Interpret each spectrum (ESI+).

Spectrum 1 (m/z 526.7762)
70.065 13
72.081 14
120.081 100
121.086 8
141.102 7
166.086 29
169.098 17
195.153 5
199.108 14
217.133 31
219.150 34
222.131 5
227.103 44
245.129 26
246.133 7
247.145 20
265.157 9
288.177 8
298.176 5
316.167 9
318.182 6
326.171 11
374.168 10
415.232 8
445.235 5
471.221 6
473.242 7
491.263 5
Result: By mass alone: 169.098 C8H13N2O2+, 120.081 C8H10N+, 72.081 C4H10N+, 70.065 C4H8N+. Formula: undetermined. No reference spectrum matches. RT 306 s.

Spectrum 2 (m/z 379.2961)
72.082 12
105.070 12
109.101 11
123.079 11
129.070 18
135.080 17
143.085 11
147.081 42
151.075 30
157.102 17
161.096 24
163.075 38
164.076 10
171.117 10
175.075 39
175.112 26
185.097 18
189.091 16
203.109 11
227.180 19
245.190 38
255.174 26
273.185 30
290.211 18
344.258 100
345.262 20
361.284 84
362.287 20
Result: Ion formula probably C22H39N2O3+. RT 331 s.
Peaks: 361.284 = C22H37N2O2+ (H2O lost); 344.258 = C22H34NO2+ (H2O + NH3 lost); 290.211 = C18H28NO2+ (C4H11NO lost); 245.190 = C17H25O+ (C5H14N2O2 lost); 189.091 = C12H13O2+ (C10H26N2O lost); 185.097 = C13H13O+ (C9H26N2O2 lost); 175.112 = C12H15O+; 175.075 = C11H11O2+; 171.117 = C13H15+; 163.075 = C10H11O2+; 161.096 = C11H13O+; 157.102 = C12H13+; 151.075 = C9H11O2+; 147.081 = C10H11O+; 143.085 = C11H11+; 135.080 = C9H11O+; 129.070 = C10H9+; 109.101 = C8H13+; 105.070 = C8H9+

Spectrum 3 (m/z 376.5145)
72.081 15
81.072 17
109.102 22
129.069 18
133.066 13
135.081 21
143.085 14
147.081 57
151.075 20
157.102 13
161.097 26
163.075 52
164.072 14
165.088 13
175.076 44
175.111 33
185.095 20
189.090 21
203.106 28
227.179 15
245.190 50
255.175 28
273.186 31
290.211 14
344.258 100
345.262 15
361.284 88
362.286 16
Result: By mass alone: 157.102 C12H13+, 143.085 C11H11+, 135.081 C9H11O+, 129.069 C10H9+, 109.102 C8H13+, 72.081 C4H10N+. Formula: undetermined. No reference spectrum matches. RT 331 s.

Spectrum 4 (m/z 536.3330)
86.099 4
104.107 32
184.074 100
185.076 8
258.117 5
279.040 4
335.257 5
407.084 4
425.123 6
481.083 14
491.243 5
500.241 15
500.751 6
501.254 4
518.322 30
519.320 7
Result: Likely the lipid PC 18:1 (C26H50NO8P, [M+H]+). RT 355 s.
Peaks: 184.074 = C5H15NO4P+; 104.107 = C5H14NO+

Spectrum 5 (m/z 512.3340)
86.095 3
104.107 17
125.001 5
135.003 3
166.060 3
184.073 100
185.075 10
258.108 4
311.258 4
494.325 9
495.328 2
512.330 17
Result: Tentatively the lipid LPC 16:0;O (C24H50NO8P, [M+H]+). RT 360 s.
Peaks: 512.330 = precursor; 494.325 = C24H49NO7P+ (H2O lost); 311.258 = C19H35O3+; 184.073 = C5H15NO4P+; 104.107 = C5H14NO+

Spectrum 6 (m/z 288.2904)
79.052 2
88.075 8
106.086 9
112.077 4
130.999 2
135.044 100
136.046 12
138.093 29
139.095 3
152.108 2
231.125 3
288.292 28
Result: By mass alone: 106.086 C4H12NO2+, 88.075 C4H10NO+. Formula: undetermined. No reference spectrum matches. RT 367 s.

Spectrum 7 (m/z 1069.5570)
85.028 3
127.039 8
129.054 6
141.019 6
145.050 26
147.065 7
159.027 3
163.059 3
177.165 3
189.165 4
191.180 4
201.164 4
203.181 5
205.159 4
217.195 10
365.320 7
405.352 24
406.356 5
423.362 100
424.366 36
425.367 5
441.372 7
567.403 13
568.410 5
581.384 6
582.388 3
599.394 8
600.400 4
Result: [M+H]+ of C54H84O21; probably Soyasaponin bg, CC1=C(O)C(=O)CC(OC2CC(C)(C)CC3C4=CCC5C6(C)CCC(OC7OC(C(=O)O)C(O)C(O)C7OC7OC(CO)C(O)C(O)C7OC7OC(C)C(O)C(O)C7O)C(C)(CO)C6CCC5(C)C4(C)CCC23C)O1 or a near isomer. RT 372 s.
Ranked candidates for C54H84O21 [M+H]+: Soyasaponin bg, CC1=C(O)C(=O)CC(OC2CC(C)(C)CC3C4=CCC5C6(C)CCC(OC7OC(C(=O)O)C(O)C(O)C7OC7OC(CO)C(O)C(O)C7OC7OC(C)C(O)C(O)C7O)C(C)(CO)C6CCC5(C)C4(C)CCC23C)O1 (72%); other (28%)
Peaks: 599.394 = C36H55O7+; 441.372 = C30H49O2+; 423.362 = C30H47O+; 405.352 = C30H45+; 365.320 = C27H41+; 217.195 = C16H25+; 203.181 = C15H23+; 201.164 = C15H21+; 147.065 = C6H11O4+; 145.050 = C6H9O4+; 141.019 = C6H5O4+; 129.054 = C6H9O3+; 127.039 = C6H7O3+

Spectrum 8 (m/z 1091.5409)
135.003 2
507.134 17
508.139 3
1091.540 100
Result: Tentatively Soyasaponin bg, CC1=C(O)C(=O)CC(OC2CC(C)(C)CC3C4=CCC5C6(C)CCC(OC7OC(C(=O)O)C(O)C(O)C7OC7OC(CO)C(O)C(O)C7OC7OC(C)C(O)C(O)C7O)C(C)(CO)C6CCC5(C)C4(C)CCC23C)O1 or a related isomer (C54H84O21, [M+Na]+). RT 374 s.
Ranked candidates for C54H84O21 [M+Na]+: Soyasaponin bg, CC1=C(O)C(=O)CC(OC2CC(C)(C)CC3C4=CCC5C6(C)CCC(OC7OC(C(=O)O)C(O)C(O)C7OC7OC(CO)C(O)C(O)C7OC7OC(C)C(O)C(O)C7O)C(C)(CO)C6CCC5(C)C4(C)CCC23C)O1 (37%); other (63%)

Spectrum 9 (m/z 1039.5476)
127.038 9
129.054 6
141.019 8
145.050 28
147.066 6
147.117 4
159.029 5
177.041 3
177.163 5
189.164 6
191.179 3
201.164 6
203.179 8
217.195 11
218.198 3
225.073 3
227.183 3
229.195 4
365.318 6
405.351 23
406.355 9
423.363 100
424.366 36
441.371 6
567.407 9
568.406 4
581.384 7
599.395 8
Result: [M+H]+ of C53H82O20; probably 3-Rha(1-2)Ara(1-2)GluA-22-DDMP Soyasaponenol B (NMR), CC1=C(O)C(=O)CC(OC2CC(C)(C)CC3C4=CCC5C6(C)CCC(OC7OC(C(=O)O)C(O)C(O)C7OC7OCC(O)C(O)C7OC7OC(C)C(O)C(O)C7O)C(C)(CO)C6CCC5(C)C4(C)CCC23C)O1 or a near isomer. Class: Organooxygen compounds. RT 378 s.
Ranked candidates for C53H82O20 [M+H]+: 3-Rha(1-2)Ara(1-2)GluA-22-DDMP Soyasaponenol B (NMR), CC1=C(O)C(=O)CC(OC2CC(C)(C)CC3C4=CCC5C6(C)CCC(OC7OC(C(=O)O)C(O)C(O)C7OC7OCC(O)C(O)C7OC7OC(C)C(O)C(O)C7O)C(C)(CO)C6CCC5(C)C4(C)CCC23C)O1 (80%); other (20%)
Peaks: 599.395 = C36H55O7+; 581.384 = C36H53O6+; 423.363 = C30H47O+; 405.351 = C30H45+; 217.195 = C16H25+; 203.179 = C15H23+; 201.164 = C15H21+; 189.164 = C14H21+; 177.163 = C13H21+; 159.029 = C6H7O5+; 147.066 = C6H11O4+; 145.050 = C6H9O4+; 141.019 = C6H5O4+; 129.054 = C6H9O3+; 127.038 = C6H7O3+

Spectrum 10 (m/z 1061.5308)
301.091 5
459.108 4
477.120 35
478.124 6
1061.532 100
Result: Tentatively 3-Rha(1-2)Ara(1-2)GluA-22-DDMP Soyasaponenol B (NMR), CC1=C(O)C(=O)CC(OC2CC(C)(C)CC3C4=CCC5C6(C)CCC(OC7OC(C(=O)O)C(O)C(O)C7OC7OCC(O)C(O)C7OC7OC(C)C(O)C(O)C7O)C(C)(CO)C6CCC5(C)C4(C)CCC23C)O1 or a related isomer (C53H82O20, [M+Na]+). RT 379 s.
Ranked candidates for C53H82O20 [M+Na]+: 3-Rha(1-2)Ara(1-2)GluA-22-DDMP Soyasaponenol B (NMR), CC1=C(O)C(=O)CC(OC2CC(C)(C)CC3C4=CCC5C6(C)CCC(OC7OC(C(=O)O)C(O)C(O)C7OC7OCC(O)C(O)C7OC7OC(C)C(O)C(O)C7O)C(C)(CO)C6CCC5(C)C4(C)CCC23C)O1 (53%); other (47%)
Peaks: 1061.532 = precursor; 477.120 = C26H21O9+; 459.108 = C26H19O8+; 301.091 = C13H17O8+

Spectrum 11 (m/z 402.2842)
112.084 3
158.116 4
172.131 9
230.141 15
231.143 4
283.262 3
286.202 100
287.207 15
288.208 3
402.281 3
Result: Tentative formulas, best first: C21H40NO6+ (39% of fragment height). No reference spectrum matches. RT 384 s.

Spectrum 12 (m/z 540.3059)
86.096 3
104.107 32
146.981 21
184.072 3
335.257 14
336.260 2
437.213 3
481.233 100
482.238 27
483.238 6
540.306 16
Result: Ion C26H48NNaO7P+, likely [M+Na]+ of C26H48NO7P; structure open. Class: Glycerophospholipids. RT 397 s.
Peaks: 540.306 = precursor; 481.233 = C23H39NaO7P+ (C3H9N lost); 146.981 = C2H5NaO4P+; 104.107 = C5H14NO+

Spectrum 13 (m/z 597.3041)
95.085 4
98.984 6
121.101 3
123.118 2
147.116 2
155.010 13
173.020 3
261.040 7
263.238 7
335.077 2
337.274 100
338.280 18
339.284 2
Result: Tentatively the lipid LPI 18:2 (C27H49O12P, [M+H]+). RT 403 s.
Peaks: 337.274 = C21H37O3+; 263.238 = C18H31O+; 261.040 = C13H9O6+; 155.010 = C3H8O5P+; 98.984 = H4O4P+; 95.085 = C7H11+

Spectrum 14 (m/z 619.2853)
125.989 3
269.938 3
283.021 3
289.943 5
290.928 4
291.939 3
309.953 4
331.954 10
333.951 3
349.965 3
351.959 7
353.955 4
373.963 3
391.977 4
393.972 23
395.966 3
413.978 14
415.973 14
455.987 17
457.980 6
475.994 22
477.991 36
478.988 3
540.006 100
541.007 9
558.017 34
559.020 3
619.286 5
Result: Ion formula C27H49NaO12P+; adduct and structure open. This scan alone may not settle the call. Some main peaks are unassigned, so the spectrum may be mixed. RT 405 s.

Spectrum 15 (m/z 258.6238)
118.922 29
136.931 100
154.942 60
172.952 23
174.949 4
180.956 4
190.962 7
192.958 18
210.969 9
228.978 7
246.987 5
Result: Reads as inorganic or metal-containing ion. RT 413 s.

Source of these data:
Source given for the study: food metagenome
Acquired on: maXis
Preparation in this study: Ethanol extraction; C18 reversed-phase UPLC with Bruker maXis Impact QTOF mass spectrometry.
Extract: ethanol
Material: food
Method: C18 RP-UPLC, Bruker maXis Impact QTOF
Study: ONR - Human Diet - QTOF
Tags: food
